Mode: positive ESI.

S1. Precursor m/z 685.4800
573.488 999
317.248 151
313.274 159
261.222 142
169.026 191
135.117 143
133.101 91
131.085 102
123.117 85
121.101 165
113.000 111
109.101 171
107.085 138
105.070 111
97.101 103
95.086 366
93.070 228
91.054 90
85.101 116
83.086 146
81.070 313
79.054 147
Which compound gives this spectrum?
[M+H]+ of C38H69O8P; a weak lead is CCC=CCC=CCC=CCCCCCCCC(=O)OC(COC(=O)CCCCCCCCCCCCCCC)COP(=O)(O)OC or something close to it. Estimated probability 0.56. tR 5.4 min.
Peaks:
  573.488 C37H65O4+
  317.248 C21H33O2+
  313.274 C19H37O3+
  261.222 C18H29O+
  169.026 C4H10O5P+
  135.117 C10H15+
  133.101 C10H13+
  131.085 C10H11+
  123.117 C9H15+
  113.000 CH6O4P+
  109.101 C8H13+
  107.085 C8H11+
  105.070 C8H9+
  97.101 C7H13+
  95.086 C7H11+
  93.070 C7H9+
  91.054 C7H7+
  85.101 C6H13+
  83.086 C6H11+
  81.070 C6H9+
  79.054 C6H7+
Structure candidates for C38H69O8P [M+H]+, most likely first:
  0.56 CCC=CCC=CCC=CCCCCCCCC(=O)OC(COC(=O)CCCCCCCCCCCCCCC)COP(=O)(O)OC
  0.05 CCC=CCC=CCC=CCCCCCCCC(=O)OCC(COP(=O)(O)OC)OC(=O)CCCCCCCCCCCCCCC (in silico)
  0.39 none of these

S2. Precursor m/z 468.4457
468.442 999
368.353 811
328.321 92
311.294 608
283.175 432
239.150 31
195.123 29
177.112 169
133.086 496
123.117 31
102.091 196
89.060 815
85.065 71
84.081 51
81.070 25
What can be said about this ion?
Fragments with one fitting formula: 133.086 C6H13O3+, 102.091 C5H12NO+, 89.060 C4H9O2+, 85.065 C5H9O+, 84.081 C5H10N+. Possible markers: 133.086 (polyethylene glycol unit), 89.060 (polyethylene glycol unit). tR 5.4 min.

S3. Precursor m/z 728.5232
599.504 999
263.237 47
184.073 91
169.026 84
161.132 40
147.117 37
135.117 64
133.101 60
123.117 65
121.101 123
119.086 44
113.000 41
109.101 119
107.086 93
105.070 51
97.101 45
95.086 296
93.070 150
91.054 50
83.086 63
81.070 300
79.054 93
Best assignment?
Ion formula probably C40H75NO8P+. Estimated probability 0.85. tR 5.4 min.
Peaks:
  599.504 C39H67O4+
  263.237 C18H31O+
  184.073 C5H15NO4P+
  169.026 C4H10O5P+
  135.117 C10H15+
  133.101 C10H13+
  123.117 C9H15+
  119.086 C9H11+
  113.000 CH6O4P+
  109.101 C8H13+
  107.086 C8H11+
  105.070 C8H9+
  97.101 C7H13+
  95.086 C7H11+
  93.070 C7H9+
  91.054 C7H7+
  83.086 C6H11+
  81.070 C6H9+
  79.054 C6H7+

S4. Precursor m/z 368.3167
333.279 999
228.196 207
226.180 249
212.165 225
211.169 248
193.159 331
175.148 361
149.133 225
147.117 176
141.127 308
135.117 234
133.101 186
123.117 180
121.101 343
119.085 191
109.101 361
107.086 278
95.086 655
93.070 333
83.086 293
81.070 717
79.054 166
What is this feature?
A weak lead: FA 20:1 amide of glycine, C22H41NO3, [M+H]+. Estimated probability 0.54. tR 5.4 min.
Peaks:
  333.279 C22H37O2+ (H2O + NH3 lost)
  228.196 C13H26NO2+
  226.180 C13H24NO2+
  212.165 C12H22NO2+
  211.169 C13H23O2+
  193.159 C13H21O+
  175.148 C13H19+
  149.133 C11H17+
  147.117 C11H15+
  141.127 C9H17O+
  135.117 C10H15+
  133.101 C10H13+
  123.117 C9H15+
  119.085 C9H11+
  109.101 C8H13+
  107.086 C8H11+
  95.086 C7H11+
  93.070 C7H9+
  83.086 C6H11+
  81.070 C6H9+
  79.054 C6H7+

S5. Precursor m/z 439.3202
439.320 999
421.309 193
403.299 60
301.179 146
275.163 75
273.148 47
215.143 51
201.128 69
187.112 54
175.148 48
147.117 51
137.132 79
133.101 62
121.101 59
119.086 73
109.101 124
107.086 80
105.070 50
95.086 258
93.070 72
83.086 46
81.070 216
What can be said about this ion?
Composition C29H43O3+; not identified further. A better scan would help confirm this. Estimated probability 0.96. tR 5.5 min.
Peaks:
  439.320 C29H43O3+ precursor
  421.309 C29H41O2+ (H2O lost)
  403.299 C29H39O+ (2 H2O lost)
  301.179 C19H25O3+
  275.163 C17H23O3+
  273.148 C17H21O3+
  215.143 C15H19O+
  201.128 C14H17O+
  187.112 C13H15O+
  175.148 C13H19+
  147.117 C11H15+
  137.132 C10H17+
  133.101 C10H13+
  119.086 C9H11+
  109.101 C8H13+
  107.086 C8H11+
  105.070 C8H9+
  95.086 C7H11+
  93.070 C7H9+
  83.086 C6H11+
  81.070 C6H9+

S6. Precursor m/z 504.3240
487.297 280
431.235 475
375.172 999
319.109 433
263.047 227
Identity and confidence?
Tentatively CC(C)(C)c1cc2c(c(C(C)(C)C)c1)OP(=O)(O)Oc1c(cc(C(C)(C)C)cc1C(C)(C)C)C2 (C29H43O4P, [M+NH4]+). Estimated probability 0.63. tR 5.5 min.
Peaks:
  487.297 C29H44O4P+ (NH3 lost)
  431.235 C25H36O4P+ (C4H11N lost)
  375.172 C21H28O4P+
  319.109 C17H20O4P+
  263.047 C13H12O4P+
Structure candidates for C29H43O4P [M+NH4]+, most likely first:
  0.63 CC(C)(C)c1cc2c(c(C(C)(C)C)c1)OP(=O)(O)Oc1c(cc(C(C)(C)C)cc1C(C)(C)C)C2
  0.37 none of these

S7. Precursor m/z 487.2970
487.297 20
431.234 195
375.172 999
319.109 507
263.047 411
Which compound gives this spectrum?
Tentatively CC(C)(C)c1cc2c(c(C(C)(C)C)c1)OP(=O)(O)Oc1c(cc(C(C)(C)C)cc1C(C)(C)C)C2 (C29H43O4P, [M+H]+). Estimated probability 0.54. tR 5.5 min.
Peaks:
  487.297 C29H44O4P+ precursor
  431.234 C25H36O4P+ (C4H8 lost)
  375.172 C21H28O4P+
  319.109 C17H20O4P+
  263.047 C13H12O4P+
Structure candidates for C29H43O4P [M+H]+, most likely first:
  0.54 CC(C)(C)c1cc2c(c(C(C)(C)C)c1)OP(=O)(O)Oc1c(cc(C(C)(C)C)cc1C(C)(C)C)C2
  0.04 CC(C)(C)c1ccc2c(C(C)(C)C)c1Cc1c(C(C)(C)C)ccc(c1C(C)(C)C)OP(=O)(O)O2
  0.04 COP1(=O)Oc2c(cc(C(C)(C)C)cc2C(C)(C)C)-c2cc(C(C)(C)C)cc(C(C)(C)C)c2O1
  0.04 CC(C)(C)c1cc2c(c(C(C)(C)C)c1)Cc1c(cc(C(C)(C)C)cc1C(C)(C)C)OP(=O)(O)O2
  0.34 none of these

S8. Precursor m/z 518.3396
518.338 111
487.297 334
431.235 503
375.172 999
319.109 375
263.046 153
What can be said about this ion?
Neutral losses: CH5N to 487.297. Ranked ion formulas (unconfirmed): C30H49NO4P+ 0.79. The first would be C30H48NO4P as [M+H]+. If C30H49NO4P+: main product ions: 487.297 C29H44O4P+, 431.235 C25H36O4P+, 375.172 C21H28O4P+, 319.109 C17H20O4P+, 263.046 C13H12O4P+. tR 5.5 min.

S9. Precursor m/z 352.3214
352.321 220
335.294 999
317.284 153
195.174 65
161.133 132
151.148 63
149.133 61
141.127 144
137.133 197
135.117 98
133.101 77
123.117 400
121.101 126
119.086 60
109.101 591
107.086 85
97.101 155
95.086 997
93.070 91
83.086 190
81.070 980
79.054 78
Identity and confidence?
A weak lead: FA 22:3, C22H38O2, [M+NH4]+. Estimated probability 0.55. tR 5.6 min.
Peaks:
  352.321 C22H42NO2+ precursor
  335.294 C22H39O2+ (NH3 lost)
  317.284 C22H37O+ (H2O + NH3 lost)
  195.174 C13H23O+
  161.133 C12H17+
  151.148 C11H19+
  149.133 C11H17+
  141.127 C9H17O+
  137.133 C10H17+
  135.117 C10H15+
  133.101 C10H13+
  123.117 C9H15+
  119.086 C9H11+
  109.101 C8H13+
  107.086 C8H11+
  97.101 C7H13+
  95.086 C7H11+
  93.070 C7H9+
  83.086 C6H11+
  81.070 C6H9+
  79.054 C6H7+

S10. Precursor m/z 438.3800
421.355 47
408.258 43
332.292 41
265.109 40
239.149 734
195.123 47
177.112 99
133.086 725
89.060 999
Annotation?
Likely formula C23H48O6 ([M+NH4]+, ion C23H52NO6+). Class: Organooxygen compounds. Estimated probability 0.89. tR 5.6 min.
Peaks:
  239.149 C10H23O6+
  195.123 C8H19O5+
Structure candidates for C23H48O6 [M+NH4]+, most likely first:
  0.13 2-[2-[2-[2-(2-tridecoxyethoxy)ethoxy]ethoxy]ethoxy]ethanol, CCCCCCCCCCCCCOCCOCCOCCOCCOCCO
  0.08 CCCCCCCCCCCC(C)OCCOCCOCCOCCOCCO (in silico)
  0.03 CCCCCCCC(CCCCC)OCCOCCOCCOCCOCCO
  0.76 none of these

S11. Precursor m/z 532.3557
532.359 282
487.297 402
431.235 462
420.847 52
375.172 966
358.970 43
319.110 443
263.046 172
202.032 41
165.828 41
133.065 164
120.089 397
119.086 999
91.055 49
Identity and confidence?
Neutral losses: C2H7N to 487.297. Fragments with one fitting formula: 119.086 C9H11+. tR 5.6 min.

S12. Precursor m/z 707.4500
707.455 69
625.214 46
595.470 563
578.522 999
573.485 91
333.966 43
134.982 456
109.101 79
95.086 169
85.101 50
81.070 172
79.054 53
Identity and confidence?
Fragments with one fitting formula: 109.101 C8H13+, 95.086 C7H11+, 81.070 C6H9+, 79.054 C6H7+. tR 5.6 min.

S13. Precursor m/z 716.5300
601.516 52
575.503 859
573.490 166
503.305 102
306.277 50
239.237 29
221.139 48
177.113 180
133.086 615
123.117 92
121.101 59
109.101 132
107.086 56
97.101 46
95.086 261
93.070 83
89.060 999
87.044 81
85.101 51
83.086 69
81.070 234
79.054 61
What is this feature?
Ranked ion formulas (unconfirmed): C39H74NO10+ 0.73. If C39H74NO10+: fragments: 575.503 C37H67O4+, 573.490 C37H65O4+, 123.117 C9H15+, 109.101 C8H13+, 107.086 C8H11+, 97.101 C7H13+, 95.086 C7H11+, 93.070 C7H9+, 87.044 C4H7O2+, 85.101 C6H13+, 83.086 C6H11+, 81.070 C6H9+, 79.054 C6H7+. tR 5.6 min.

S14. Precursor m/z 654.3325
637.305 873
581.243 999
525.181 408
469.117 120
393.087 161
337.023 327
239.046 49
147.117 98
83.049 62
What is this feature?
Tentatively CC(C)(C)c1ccc(OP2(=O)OCC3(CO2)COP(=O)(Oc2ccc(C(C)(C)C)cc2C(C)(C)C)OC3)c(C(C)(C)C)c1 (C33H50O8P2, [M+NH4]+). Estimated probability 0.66. tR 5.6 min.
Peaks:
  637.305 C33H51O8P2+ (NH3 lost)
  581.243 C29H43O8P2+ (C4H11N lost)
  525.181 C25H35O8P2+
  469.117 C21H27O8P2+
  393.087 C15H23O8P2+
  337.023 C11H15O8P2+
  239.046 C11H12O4P+
  147.117 C11H15+
  83.049 C5H7O+
Structure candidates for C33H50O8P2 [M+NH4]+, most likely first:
  0.66 CC(C)(C)c1ccc(OP2(=O)OCC3(CO2)COP(=O)(Oc2ccc(C(C)(C)C)cc2C(C)(C)C)OC3)c(C(C)(C)C)c1
  0.34 none of these

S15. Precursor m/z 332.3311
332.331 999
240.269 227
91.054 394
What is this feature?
[M]+ of C23H42N: Benzyl-dimethyl-tetradecylammonium, CCCCCCCCCCCCCC[N+](C)(C)Cc1ccccc1, or an isomer much like it. Estimated probability 0.97. tR 5.7 min.
Peaks:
  332.331 C23H42N+ precursor
  240.269 C16H34N+ (C7H8 lost)
  91.054 C7H7+
Structure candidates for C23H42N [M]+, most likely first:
  0.97 Benzyl-dimethyl-tetradecylammonium, CCCCCCCCCCCCCC[N+](C)(C)Cc1ccccc1
  0.03 none of these

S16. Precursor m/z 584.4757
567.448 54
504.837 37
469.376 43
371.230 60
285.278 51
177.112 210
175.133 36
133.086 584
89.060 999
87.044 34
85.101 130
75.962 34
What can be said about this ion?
[M+NH4]+ of C30H62O9; a weak lead is CCCCCCCCCCCCCCOCCOCCOCCOCCOCCOCCOCCOCCO or something close to it. Class: Organooxygen compounds. Estimated probability 0.64. tR 5.7 min.
Peaks:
  567.448 C30H63O9+ (NH3 lost)
  285.278 C18H37O2+
  177.112 C8H17O4+
  133.086 C6H13O3+
  89.060 C4H9O2+
  85.101 C6H13+
Structure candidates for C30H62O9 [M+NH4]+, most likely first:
  0.64 CCCCCCCCCCCCCCOCCOCCOCCOCCOCCOCCOCCOCCO
  0.36 none of these

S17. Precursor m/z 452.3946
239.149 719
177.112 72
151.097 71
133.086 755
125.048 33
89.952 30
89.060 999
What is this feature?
[M+NH4]+ of C24H50O6; probably CCCCCCCCCCCCCCOCCOCCOCCOCCOCCO or a near isomer. Class: Organooxygen compounds. Estimated probability 0.74. tR 5.7 min.
Peaks:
  239.149 C10H23O6+
  151.097 C6H15O4+
Structure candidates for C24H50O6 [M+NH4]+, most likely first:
  0.74 CCCCCCCCCCCCCCOCCOCCOCCOCCOCCO
  0.26 none of these

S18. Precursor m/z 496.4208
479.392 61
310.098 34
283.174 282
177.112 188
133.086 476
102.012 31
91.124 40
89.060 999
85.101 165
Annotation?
Likely formula C26H54O7 ([M+NH4]+, ion C26H58NO7+). Class: Organooxygen compounds. Estimated probability 0.90. tR 5.7 min.
Peaks:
  85.101 C6H13+
Structure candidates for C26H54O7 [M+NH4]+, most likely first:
  0.30 3,6,9,12,15,18-Hexaoxadotriacontan-1-ol, CCCCCCCCCCCCCCOCCOCCOCCOCCOCCOCCO
  0.07 CCCCCCCCCCCCC(C)OCCOCCOCCOCCOCCOCCO (in silico)
  0.63 none of these

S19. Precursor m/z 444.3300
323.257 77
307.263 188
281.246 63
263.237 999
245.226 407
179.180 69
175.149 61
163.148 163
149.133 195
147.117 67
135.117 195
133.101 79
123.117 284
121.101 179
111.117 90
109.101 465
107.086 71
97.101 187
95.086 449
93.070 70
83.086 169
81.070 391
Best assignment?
Likely formula C24H42O6 ([M+NH4]+, ion C24H46NO6+). A better scan would help confirm this. Estimated probability 0.86. tR 5.7 min.
Peaks:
  323.257 C20H35O3+
  307.263 C20H35O2+
  281.246 C18H33O2+
  263.237 C18H31O+
  179.180 C13H23+
  175.149 C13H19+
  163.148 C12H19+
  149.133 C11H17+
  147.117 C11H15+
  135.117 C10H15+
  133.101 C10H13+
  123.117 C9H15+
  111.117 C8H15+
  109.101 C8H13+
  107.086 C8H11+
  97.101 C7H13+
  95.086 C7H11+
  93.070 C7H9+
  83.086 C6H11+
  81.070 C6H9+

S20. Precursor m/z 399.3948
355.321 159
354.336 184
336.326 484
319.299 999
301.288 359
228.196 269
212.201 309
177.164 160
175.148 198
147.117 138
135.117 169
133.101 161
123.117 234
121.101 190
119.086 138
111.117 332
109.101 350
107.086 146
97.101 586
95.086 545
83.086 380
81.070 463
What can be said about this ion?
Neutral losses: C2H7N to 354.336. Fragments with one fitting formula: 147.117 C11H15+, 135.117 C10H15+, 133.101 C10H13+, 123.117 C9H15+, 119.086 C9H11+, 111.117 C8H15+, 109.101 C8H13+, 107.086 C8H11+, 97.101 C7H13+, 95.086 C7H11+, 83.086 C6H11+, 81.070 C6H9+. Ranked ion formulas (unconfirmed): C24H51N2O2+ 0.40. tR 5.7 min.

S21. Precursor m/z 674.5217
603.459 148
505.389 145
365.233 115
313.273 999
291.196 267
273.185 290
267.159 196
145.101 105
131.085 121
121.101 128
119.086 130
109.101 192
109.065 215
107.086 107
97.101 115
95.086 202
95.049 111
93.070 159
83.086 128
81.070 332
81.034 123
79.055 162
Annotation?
Ion formula probably C37H72NO9+. Estimated probability 0.50. tR 5.7 min.
Peaks:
  365.233 C21H33O5+
  313.273 C19H37O3+
  291.196 C18H27O3+
  273.185 C18H25O2+
  267.159 C15H23O4+
  145.101 C11H13+
  131.085 C10H11+
  119.086 C9H11+
  109.101 C8H13+
  109.065 C7H9O+
  107.086 C8H11+
  97.101 C7H13+
  95.086 C7H11+
  95.049 C6H7O+
  93.070 C7H9+
  83.086 C6H11+
  81.070 C6H9+
  81.034 C5H5O+
  79.055 C6H7+

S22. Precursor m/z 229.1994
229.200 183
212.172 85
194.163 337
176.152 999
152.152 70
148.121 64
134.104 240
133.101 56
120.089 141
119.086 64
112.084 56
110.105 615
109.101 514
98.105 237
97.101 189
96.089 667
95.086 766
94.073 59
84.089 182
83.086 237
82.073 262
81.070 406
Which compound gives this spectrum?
Composition C13H26NO2+; not identified further. What was isolated is the M+1 isotope of that ion. tR 5.7 min.

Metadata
Sample origin: Cucumis melo
Instrument: Q Exactive
This injection: time: 5 days; material: root, middle section
Data set: bacterized roots
